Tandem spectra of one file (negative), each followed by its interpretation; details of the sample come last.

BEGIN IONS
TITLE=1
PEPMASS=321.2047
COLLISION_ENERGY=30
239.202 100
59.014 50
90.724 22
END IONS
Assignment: Ion C17H30NaO4-, likely [M-H+HCOONa]- of C16H30O2; structure open. This ion alone may not settle the call. tR 226 s.

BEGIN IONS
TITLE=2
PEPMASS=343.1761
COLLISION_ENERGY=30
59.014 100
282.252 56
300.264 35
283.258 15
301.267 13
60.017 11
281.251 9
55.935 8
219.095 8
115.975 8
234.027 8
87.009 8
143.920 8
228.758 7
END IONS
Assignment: The ion is C17H27O7-. This scan alone may not settle the call. Much of the strong signal is not assigned to this ion. The spectrum may be mixed. tR 226 s.

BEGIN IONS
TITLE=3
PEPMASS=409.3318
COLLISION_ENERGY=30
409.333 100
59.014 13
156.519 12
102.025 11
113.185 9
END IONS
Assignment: Ion formula probably C25H45O4-. This scan alone may not settle the call. tR 226 s.

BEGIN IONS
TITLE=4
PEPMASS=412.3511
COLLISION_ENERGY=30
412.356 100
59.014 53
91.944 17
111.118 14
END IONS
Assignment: The ion is C25H47O4-. What was isolated is the M+1 isotope of that ion. tR 226 s.

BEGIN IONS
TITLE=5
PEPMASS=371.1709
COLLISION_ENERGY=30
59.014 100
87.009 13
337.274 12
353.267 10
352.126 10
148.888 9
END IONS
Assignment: Main product ions: 87.009 C3H3O3-, 59.014 C2H3O2-. Ion formula probably C18H27O8-. The spectrum may be mixed. tR 226 s.

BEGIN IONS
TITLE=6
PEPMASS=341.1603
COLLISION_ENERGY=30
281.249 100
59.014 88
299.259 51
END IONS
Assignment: The ion is C17H25O7-. This scan alone may not settle the call. Much of the strong signal is not assigned to this ion. The spectrum may be mixed. tR 227 s.

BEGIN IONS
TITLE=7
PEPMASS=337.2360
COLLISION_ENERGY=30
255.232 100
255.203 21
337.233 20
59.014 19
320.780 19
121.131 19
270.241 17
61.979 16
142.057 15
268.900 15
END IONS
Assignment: Ion formula probably C18H34NaO4-. This ion alone may not settle the call. tR 227 s.

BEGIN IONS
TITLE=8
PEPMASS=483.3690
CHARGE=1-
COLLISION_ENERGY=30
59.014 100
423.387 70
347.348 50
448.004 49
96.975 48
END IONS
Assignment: Ion formula probably C28H51O6-. This ion alone may not settle the call. The spectrum may be mixed. tR 227 s.

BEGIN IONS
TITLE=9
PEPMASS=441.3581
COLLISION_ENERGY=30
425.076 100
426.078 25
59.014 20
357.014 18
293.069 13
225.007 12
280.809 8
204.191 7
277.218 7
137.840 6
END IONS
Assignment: Ion formula probably C26H49O5-. This ion alone may not settle the call. Much of the strong signal is not assigned to this ion. The spectrum may be mixed. tR 227 s.

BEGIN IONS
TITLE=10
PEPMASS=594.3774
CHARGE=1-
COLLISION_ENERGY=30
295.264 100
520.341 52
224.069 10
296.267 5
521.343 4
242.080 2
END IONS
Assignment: Fragment formulas: 520.341 C26H51NO7P-, 295.264 C19H35O2-, 224.069 C7H15NO5P-. Tentatively the lipid LPC 19:1 (C27H54NO7P, [M+CH3COO]-). tR 227 s.

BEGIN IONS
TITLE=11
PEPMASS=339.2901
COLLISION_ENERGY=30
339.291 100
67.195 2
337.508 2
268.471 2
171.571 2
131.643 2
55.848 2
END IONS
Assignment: Ion formula probably C21H39O3-. This scan alone may not settle the call. tR 227 s.

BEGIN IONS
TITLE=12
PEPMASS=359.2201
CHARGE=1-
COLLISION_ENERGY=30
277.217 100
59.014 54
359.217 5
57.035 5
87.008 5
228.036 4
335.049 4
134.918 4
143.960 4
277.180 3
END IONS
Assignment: Ion formula probably C20H32NaO4-. This ion alone may not settle the call. The spectrum may be mixed. tR 227 s.

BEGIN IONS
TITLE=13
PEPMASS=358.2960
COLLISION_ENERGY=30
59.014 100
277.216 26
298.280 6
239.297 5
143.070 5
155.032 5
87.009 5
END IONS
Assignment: The ion is C20H40NO4-. This scan alone may not settle the call. tR 228 s.

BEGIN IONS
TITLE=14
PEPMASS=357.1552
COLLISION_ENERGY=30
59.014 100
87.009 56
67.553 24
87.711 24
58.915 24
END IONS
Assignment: The ion is C17H25O8-. The spectrum may be mixed. tR 228 s.

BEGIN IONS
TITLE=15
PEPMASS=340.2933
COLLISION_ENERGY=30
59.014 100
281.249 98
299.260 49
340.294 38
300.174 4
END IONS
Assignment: Ion formula probably C21H39O3-. What was isolated is the M+1 isotope of that ion. tR 228 s.

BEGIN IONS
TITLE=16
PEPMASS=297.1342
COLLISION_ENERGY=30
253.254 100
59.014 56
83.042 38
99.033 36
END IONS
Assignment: Ion formula probably C15H21O6-. This ion alone may not settle the call. The spectrum may be mixed. tR 228 s.

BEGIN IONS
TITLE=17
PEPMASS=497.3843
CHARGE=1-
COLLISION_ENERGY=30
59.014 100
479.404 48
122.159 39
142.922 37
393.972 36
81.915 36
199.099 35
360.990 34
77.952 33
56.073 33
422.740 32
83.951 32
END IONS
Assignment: Ion formula probably C29H53O6-. This ion alone may not settle the call. Much of the strong signal is not assigned to this ion. The spectrum may be mixed. tR 228 s.

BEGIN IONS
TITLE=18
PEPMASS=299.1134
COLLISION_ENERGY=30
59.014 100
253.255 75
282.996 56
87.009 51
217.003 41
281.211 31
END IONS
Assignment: Ion formula probably C14H19O7-. This scan alone may not settle the call. The spectrum may be mixed. tR 228 s.

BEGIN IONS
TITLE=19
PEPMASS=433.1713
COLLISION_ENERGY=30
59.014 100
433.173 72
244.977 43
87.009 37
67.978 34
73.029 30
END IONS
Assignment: Ion formula probably C19H29O11-. The spectrum may be mixed. tR 228 s.

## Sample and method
Acquired on: Thermo Orbitrap ID-X Tribrid
Sample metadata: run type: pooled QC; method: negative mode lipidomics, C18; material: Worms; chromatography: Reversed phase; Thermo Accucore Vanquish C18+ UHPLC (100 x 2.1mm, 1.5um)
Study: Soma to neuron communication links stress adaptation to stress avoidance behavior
